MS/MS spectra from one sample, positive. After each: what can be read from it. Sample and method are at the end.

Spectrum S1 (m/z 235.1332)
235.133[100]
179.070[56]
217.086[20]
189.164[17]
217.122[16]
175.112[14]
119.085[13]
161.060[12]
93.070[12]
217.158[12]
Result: C14H19O3+; most likely C14H18O3 as [M+H]+. No structure assigned. Estimated probability 0.72. Retention time: 9.5 min.
Assigned peaks: 235.133 precursor; 217.122 C14H17O2+; 179.070 C10H11O3+; 175.112 C12H15O+; 161.060 C10H9O2+; 119.085 C9H11+; 93.070 C7H9+

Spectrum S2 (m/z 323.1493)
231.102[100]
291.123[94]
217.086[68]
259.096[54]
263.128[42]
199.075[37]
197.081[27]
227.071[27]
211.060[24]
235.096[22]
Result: [M+H]+ of C17H22O6; a weak lead is COC(=O)CCC(C)=CCC1=C(C)C(=O)C(OC)=C(OC)C1=O or something close to it. Estimated probability 0.51. Retention time: 9.5 min.
Assigned peaks: 291.123 C16H19O5+; 263.128 C15H19O4+; 259.096 C15H15O4+; 235.096 C13H15O4+; 231.102 C14H15O3+; 227.071 C14H11O3+; 217.086 C13H13O3+; 211.060 C10H11O5+; 197.081 C10H13O4+
Ranked candidates for C17H22O6 [M+H]+: 0.35 COC(=O)CCC(C)=CCC1=C(C)C(=O)C(OC)=C(OC)C1=O; 0.03 COC(=O)C1CCC(C2=C(C)C(=O)C(OC)=C(OC)C2=O)CC1; 0.62 other

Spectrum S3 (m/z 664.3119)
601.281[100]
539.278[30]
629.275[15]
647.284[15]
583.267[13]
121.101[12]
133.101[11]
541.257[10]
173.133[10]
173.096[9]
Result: Tentative composition C37H46NO10+. Estimated probability 0.66. Retention time: 9.1 min.
Assigned peaks: 647.284 C37H43O10+; 629.275 C37H41O9+; 601.281 C36H41O8+; 583.267 C36H39O7+; 541.257 C34H37O6+; 539.278 C35H39O5+; 173.133 C13H17+; 173.096 C12H13O+; 133.101 C10H13+; 121.101 C9H13+

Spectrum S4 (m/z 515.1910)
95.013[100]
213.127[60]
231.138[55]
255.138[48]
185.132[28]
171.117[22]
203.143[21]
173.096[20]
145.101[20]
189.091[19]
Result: C27H31O10+; most likely C27H30O10 as [M+H]+. No structure assigned. Likely class: Prenol lipids. Estimated probability 0.76. Retention time: 9.0 min.
Assigned peaks: 255.138 C17H19O2+; 231.138 C15H19O2+; 213.127 C15H17O+; 203.143 C14H19O+; 189.091 C12H13O2+; 185.132 C14H17+; 173.096 C12H13O+; 171.117 C13H15+; 145.101 C11H13+; 95.013 C5H3O2+

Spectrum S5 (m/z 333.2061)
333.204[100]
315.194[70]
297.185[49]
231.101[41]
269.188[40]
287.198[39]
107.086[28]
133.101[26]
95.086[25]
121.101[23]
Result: Mass differences fit 2 H2O to 297.185. Small ions: 133.101 C10H13+, 121.101 C9H13+, 107.086 C8H11+, 95.086 C7H11+. Retention time: 9.5 min.

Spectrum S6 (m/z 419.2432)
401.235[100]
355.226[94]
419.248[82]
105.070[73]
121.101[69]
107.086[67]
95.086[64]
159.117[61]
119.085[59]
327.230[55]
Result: C24H35O6+; most likely C24H34O6 as [M+H]+. No structure assigned. Estimated probability 0.79. Retention time: 9.5 min.
Assigned peaks: 419.248 precursor; 355.226 C23H31O3+; 159.117 C12H15+; 121.101 C9H13+; 119.085 C9H11+; 107.086 C8H11+; 105.070 C8H9+; 95.086 C7H11+
Ranked candidates for C24H34O6 [M+H]+: 0.26 CC(C)C1=CC23CCC4C(C)(C(=O)O)CCCC4(C)C2CC1C(C(=O)O)C3C(=O)O; 0.17 CC(C)C1=CC23CCC4C(C)(C(=O)O)CCCC4(C)C2CC1C(OC=O)C3C(=O)O; 0.05 CC(C)C1=CC23CCC4C(C)(C(=O)O)CCCC4(C)C2CC1C(OC=O)C3OC=O; 0.52 other

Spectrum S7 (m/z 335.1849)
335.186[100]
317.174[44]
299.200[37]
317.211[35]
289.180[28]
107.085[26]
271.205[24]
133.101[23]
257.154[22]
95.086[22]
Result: Tentative composition C19H27O5+. Estimated probability 0.84. Retention time: 8.8 min.
Assigned peaks: 335.186 precursor; 317.174 C19H25O4+; 289.180 C18H25O3+; 257.154 C17H21O2+; 133.101 C10H13+; 107.085 C8H11+; 95.086 C7H11+

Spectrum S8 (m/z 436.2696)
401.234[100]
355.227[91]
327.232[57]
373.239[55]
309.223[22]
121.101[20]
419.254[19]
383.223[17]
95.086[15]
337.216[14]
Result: C24H38NO6+; most likely C24H34O6 as [M+NH4]+. No structure assigned. Estimated probability 0.96. Retention time: 9.5 min.
Assigned peaks: 383.223 C24H31O4+; 355.227 C23H31O3+; 337.216 C23H29O2+; 327.232 C22H31O2+; 121.101 C9H13+; 95.086 C7H11+
Ranked candidates for C24H34O6 [M+NH4]+: 0.36 CC(C)C1=CC23CCC4C(C)(C(=O)O)CCCC4(C)C2CC1C(C(=O)O)C3C(=O)O; 0.06 CC(C)C1=CC23CCC4C(C)(C(=O)O)CCCC4(C)C2CC1C(OC=O)C3C(=O)O; 0.04 CC(C)C12C=C3C(CC4C(C)(C(=O)O)CCCC4(C)C3CC1)C(C(=O)O)C2C(=O)O; 0.54 other

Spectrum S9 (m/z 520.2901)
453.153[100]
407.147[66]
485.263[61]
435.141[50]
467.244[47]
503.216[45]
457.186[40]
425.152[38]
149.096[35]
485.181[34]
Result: C28H42NO8+; most likely C28H38O8 as [M+NH4]+. No structure assigned. A better scan would help confirm this. Estimated probability 0.91. Retention time: 8.7 min.
Assigned peaks: 467.244 C28H35O6+; 149.096 C10H13O+

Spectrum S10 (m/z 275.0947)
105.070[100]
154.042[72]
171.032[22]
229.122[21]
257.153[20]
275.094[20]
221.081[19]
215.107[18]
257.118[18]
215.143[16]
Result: Reads as calcium adduct ion (CaC12H17N3O2+). Estimated probability 0.54. Retention time: 8.7 min.

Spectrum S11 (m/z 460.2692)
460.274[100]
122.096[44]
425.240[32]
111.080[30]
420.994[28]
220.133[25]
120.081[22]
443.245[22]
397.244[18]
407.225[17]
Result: Small ions: 122.096 C8H12N+, 120.081 C8H10N+, 111.080 C7H11O+. Often a marker: 120.081 (phenylalanine immonium); isomers are possible. Retention time: 9.1 min.

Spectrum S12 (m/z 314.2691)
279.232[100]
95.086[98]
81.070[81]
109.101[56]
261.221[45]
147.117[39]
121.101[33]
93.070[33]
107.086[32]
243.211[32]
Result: C18H36NO3+; most likely C18H32O3 as [M+NH4]+. No structure assigned. Estimated probability 0.95. Retention time: 8.8 min.
Assigned peaks: 279.232 C18H31O2+; 261.221 C18H29O+; 243.211 C18H27+; 147.117 C11H15+; 121.101 C9H13+; 109.101 C8H13+; 107.086 C8H11+; 95.086 C7H11+; 93.070 C7H9+; 81.070 C6H9+

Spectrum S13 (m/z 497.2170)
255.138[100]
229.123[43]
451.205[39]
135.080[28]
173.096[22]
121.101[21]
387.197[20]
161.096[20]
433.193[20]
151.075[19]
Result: C26H34NaO8+; most likely C26H34O8 as [M+Na]+. No structure assigned. Another ion of the same compound would help confirm this. Estimated probability 0.70. Retention time: 8.7 min.
Assigned peaks: 255.138 C17H19O2+; 229.123 C15H17O2+; 173.096 C12H13O+; 161.096 C11H13O+; 151.075 C9H11O2+; 135.080 C9H11O+; 121.101 C9H13+

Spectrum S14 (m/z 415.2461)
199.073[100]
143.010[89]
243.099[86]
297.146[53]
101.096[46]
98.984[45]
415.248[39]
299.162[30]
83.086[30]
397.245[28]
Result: Tentatively bis(2-butoxyethyl) 2-(3-hydroxybutoxy)ethyl phosphate, CCCCOCCOP(=O)(OCCOCCCC)OCCOCCC(C)O (C18H39O8P, [M+H]+). Likely class: Organic phosphoric acids and derivatives. Estimated probability 0.56. Retention time: 9.1 min.
Assigned peaks: 415.248 precursor; 299.162 C12H28O6P+; 297.146 C12H26O6P+; 243.099 C8H20O6P+; 199.073 C6H16O5P+; 143.010 C2H8O5P+; 101.096 C6H13O+; 98.984 H4O4P+; 83.086 C6H11+
Ranked candidates for C18H39O8P [M+H]+: 0.56 bis(2-butoxyethyl) 2-(3-hydroxybutoxy)ethyl phosphate, CCCCOCCOP(=O)(OCCOCCCC)OCCOCCC(C)O; 0.10 bis(2-butoxyethyl) 2-(4-hydroxybutoxy)ethyl phosphate, CCCCOCCOP(=O)(OCCOCCCC)OCCOCCCCO; 0.05 bis(2-butoxyethyl) 2-(1-hydroxybutoxy)ethyl phosphate, CCCCOCCOP(=O)(OCCOCCCC)OCCOC(O)CCC; 0.04 bis(2-butoxyethyl) 2-(2-hydroxybutoxy)ethyl phosphate, CCCCOCCOP(=O)(OCCOCCCC)OCCOCC(O)CC (in silico); 0.25 other

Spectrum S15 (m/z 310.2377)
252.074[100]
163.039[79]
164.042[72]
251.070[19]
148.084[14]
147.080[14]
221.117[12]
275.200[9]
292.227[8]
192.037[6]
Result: Tentative composition C18H32NO3+. Some main peaks are unassigned, so the spectrum may be mixed. Retention time: 9.2 min.

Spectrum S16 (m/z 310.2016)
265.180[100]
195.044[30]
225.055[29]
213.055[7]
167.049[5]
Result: Tentative composition C17H28NO4+. Estimated probability 0.79. Retention time: 9.5 min.
Assigned peaks: 265.180 C16H25O3+; 167.049 C12H7O+

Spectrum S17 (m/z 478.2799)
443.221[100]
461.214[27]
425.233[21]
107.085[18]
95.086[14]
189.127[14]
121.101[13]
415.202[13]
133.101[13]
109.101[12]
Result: Tentative composition C26H40NO7+. Estimated probability 0.60. Retention time: 9.2 min.
Assigned peaks: 425.233 C26H33O5+; 189.127 C13H17O+; 133.101 C10H13+; 121.101 C9H13+; 109.101 C8H13+; 107.085 C8H11+; 95.086 C7H11+

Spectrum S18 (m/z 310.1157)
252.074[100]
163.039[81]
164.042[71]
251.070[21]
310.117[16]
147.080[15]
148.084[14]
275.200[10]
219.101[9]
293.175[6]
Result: Tentative composition C19H17O4+. What was isolated is the M+1 isotope of that ion. Retention time: 9.3 min.

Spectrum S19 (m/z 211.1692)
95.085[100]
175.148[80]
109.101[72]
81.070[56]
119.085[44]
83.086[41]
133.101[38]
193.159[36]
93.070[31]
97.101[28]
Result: Likely the lipid FA 13:1;O (C13H24O3, [M+H-H2O]+). Estimated probability 0.72. Retention time: 9.4 min.
Assigned peaks: 193.159 C13H21O+; 175.148 C13H19+; 133.101 C10H13+; 109.101 C8H13+; 97.101 C7H13+; 95.085 C7H11+; 93.070 C7H9+; 83.086 C6H11+; 81.070 C6H9+

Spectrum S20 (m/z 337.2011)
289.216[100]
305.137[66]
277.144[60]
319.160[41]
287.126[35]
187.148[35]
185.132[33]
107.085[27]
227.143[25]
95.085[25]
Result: Tentative composition C19H29O5+. Estimated probability 0.80. Retention time: 9.4 min.
Assigned peaks: 277.144 C16H21O4+; 227.143 C16H19O+; 187.148 C14H19+; 185.132 C14H17+; 107.085 C8H11+; 95.085 C7H11+

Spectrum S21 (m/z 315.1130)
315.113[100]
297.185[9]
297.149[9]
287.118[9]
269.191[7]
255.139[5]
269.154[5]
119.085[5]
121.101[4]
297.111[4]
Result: Mass differences fit CO to 287.118. Small ions: 121.101 C9H13+, 119.085 C9H11+. Retention time: 9.0 min.

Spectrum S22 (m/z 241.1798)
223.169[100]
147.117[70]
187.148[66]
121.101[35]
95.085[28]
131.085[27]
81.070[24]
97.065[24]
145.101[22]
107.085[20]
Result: A weak lead: FA 14:2;O, C14H24O3, [M+H]+. Estimated probability 0.51. Retention time: 9.1 min.
Assigned peaks: 223.169 C14H23O2+; 187.148 C14H19+; 147.117 C11H15+; 145.101 C11H13+; 131.085 C10H11+; 121.101 C9H13+; 107.085 C8H11+; 97.065 C6H9O+; 95.085 C7H11+; 81.070 C6H9+

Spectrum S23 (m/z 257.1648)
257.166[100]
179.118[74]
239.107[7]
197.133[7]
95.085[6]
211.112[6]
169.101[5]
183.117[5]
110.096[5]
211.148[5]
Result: Mass differences fit C6H6 to 179.118. Ranked ion formulas (unconfirmed): C16H21N2O+, score 0.65. Top candidate: [M+H]+ of C16H20N2O. Under C16H21N2O+: fragments: 211.112 C15H15O+, 197.133 C15H17+, 183.117 C14H15+, 179.118 C10H15N2O+, 169.101 C13H13+, 110.096 C7H12N+, 95.085 C7H11+. Retention time: 8.9 min.

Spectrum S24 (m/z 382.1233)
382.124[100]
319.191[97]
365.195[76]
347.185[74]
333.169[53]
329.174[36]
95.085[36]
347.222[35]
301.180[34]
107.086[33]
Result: Tentative composition C17H21FN3O4S+. A better scan would help confirm this. Estimated probability 0.85. Retention time: 9.3 min.
Assigned peaks: 382.124 precursor; 107.086 C8H11+; 95.085 C7H11+

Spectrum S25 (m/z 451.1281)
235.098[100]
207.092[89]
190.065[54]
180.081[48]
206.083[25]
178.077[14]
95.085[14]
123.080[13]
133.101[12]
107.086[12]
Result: Tentative composition C22H20ClN6O3+. Estimated probability 0.56. Retention time: 9.2 min.
Assigned peaks: 235.098 C14H11N4+; 207.092 C14H11N2+; 206.083 C14H10N2+•; 190.065 C14H8N+; 180.081 C13H10N+; 178.077 C14H10+•; 133.101 C10H13+; 123.080 C8H11O+; 107.086 C8H11+; 95.085 C7H11+

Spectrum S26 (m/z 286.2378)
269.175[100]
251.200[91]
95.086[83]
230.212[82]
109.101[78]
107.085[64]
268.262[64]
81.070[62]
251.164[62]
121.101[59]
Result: Tentative composition C16H32NO3+. Estimated probability 0.82. Retention time: 9.3 min.
Assigned peaks: 251.200 C16H27O2+; 230.212 C13H28NO2+; 121.101 C9H13+; 109.101 C8H13+; 107.085 C8H11+; 95.086 C7H11+; 81.070 C6H9+

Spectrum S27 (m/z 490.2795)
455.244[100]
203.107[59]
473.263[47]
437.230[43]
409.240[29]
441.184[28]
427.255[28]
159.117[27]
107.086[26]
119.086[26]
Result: Tentative composition C27H40NO7+. A better scan would help confirm this. Estimated probability 0.80. Retention time: 9.1 min.
Assigned peaks: 427.255 C22H37NO7+•; 203.107 C13H15O2+; 159.117 C12H15+; 119.086 C9H11+; 107.086 C8H11+

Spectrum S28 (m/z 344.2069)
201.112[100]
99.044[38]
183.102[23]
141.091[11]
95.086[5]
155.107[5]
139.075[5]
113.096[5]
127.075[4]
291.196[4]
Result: Composition C17H30NO6+; not identified further. A better scan would help confirm this. Estimated probability 0.93. Retention time: 9.4 min.
Assigned peaks: 201.112 C10H17O4+; 183.102 C10H15O3+; 155.107 C9H15O2+; 141.091 C8H13O2+; 139.075 C8H11O2+; 127.075 C7H11O2+; 113.096 C7H13O+; 99.044 C5H7O2+; 95.086 C7H11+

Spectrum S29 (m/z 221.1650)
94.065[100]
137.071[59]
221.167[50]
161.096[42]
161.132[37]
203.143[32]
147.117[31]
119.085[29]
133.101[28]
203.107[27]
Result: Ranked ion formulas (unconfirmed): C13H21N2O+, score 0.65. Top candidate: [M+H]+ of C13H20N2O. Under C13H21N2O+: assigned ions: 161.132 C12H17+, 161.096 C11H13O+, 147.117 C11H15+, 137.071 C7H9N2O+, 133.101 C10H13+, 119.085 C9H11+, 94.065 C6H8N+. Retention time: 9.1 min.

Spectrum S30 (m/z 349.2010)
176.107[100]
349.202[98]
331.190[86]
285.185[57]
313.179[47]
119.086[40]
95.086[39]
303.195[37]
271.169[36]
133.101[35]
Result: C20H29O5+; most likely C20H28O5 as [M+H]+. No structure assigned. Estimated probability 0.87. Retention time: 9.0 min.
Assigned peaks: 349.202 precursor; 331.190 C20H27O4+; 313.179 C20H25O3+; 303.195 C19H27O3+; 285.185 C19H25O2+; 271.169 C18H23O2+; 133.101 C10H13+; 119.086 C9H11+; 95.086 C7H11+

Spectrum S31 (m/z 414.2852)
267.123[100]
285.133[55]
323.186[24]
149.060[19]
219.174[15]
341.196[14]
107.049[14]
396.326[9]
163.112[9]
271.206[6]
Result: Composition C22H40NO6+; not identified further. Retention time: 9.4 min.

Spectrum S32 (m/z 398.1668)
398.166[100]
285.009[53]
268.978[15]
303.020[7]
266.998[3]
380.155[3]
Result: Reads as siloxane background ion. Estimated probability 0.95. Retention time: 8.8 min.

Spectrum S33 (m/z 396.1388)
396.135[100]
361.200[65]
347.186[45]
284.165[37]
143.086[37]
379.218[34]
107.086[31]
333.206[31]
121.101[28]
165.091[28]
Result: Small ions: 143.086 C11H11+, 121.101 C9H13+, 107.086 C8H11+. Retention time: 9.4 min.

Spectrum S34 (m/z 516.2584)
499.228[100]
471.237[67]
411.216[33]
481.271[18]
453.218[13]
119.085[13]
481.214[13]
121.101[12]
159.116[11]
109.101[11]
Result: Mass differences fit CH3NO to 471.237. Small ions: 159.116 C12H15+, 121.101 C9H13+, 119.085 C9H11+, 109.101 C8H13+. Retention time: 9.3 min.

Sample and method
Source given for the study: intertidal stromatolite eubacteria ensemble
Acquired on: Q Exactive
Site: S1
Extract: methanol (100%)
Material: pool water (dissolved organic matter)
Setting: stromatolite barrage pool
Method: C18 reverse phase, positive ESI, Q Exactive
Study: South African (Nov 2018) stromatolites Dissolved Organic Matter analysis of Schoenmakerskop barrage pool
